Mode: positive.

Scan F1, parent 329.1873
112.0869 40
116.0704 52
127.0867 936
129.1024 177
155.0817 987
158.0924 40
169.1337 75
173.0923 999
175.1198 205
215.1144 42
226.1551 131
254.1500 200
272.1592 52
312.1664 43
Fragments with one fitting formula: 173.0923 C7H13N2O3+, 169.1337 C9H17N2O+, 129.1024 C6H13N2O+, 116.0704 C5H10NO2+. Formula candidates: C19H25N2O3+ (score 0.18, explains 69%). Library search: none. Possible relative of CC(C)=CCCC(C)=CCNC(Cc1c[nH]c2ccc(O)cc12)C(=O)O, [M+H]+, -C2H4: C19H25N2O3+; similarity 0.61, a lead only. Retention 0.5 min.

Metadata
Organism or sample type: Bacillus
Mass spectrometer: Q Exactive
Preparation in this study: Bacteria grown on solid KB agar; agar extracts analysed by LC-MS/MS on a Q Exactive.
Strain: FZB42
Time: 24 h
Title: Pseud Bac interaction
Tags: Bacterial interactions
Accession: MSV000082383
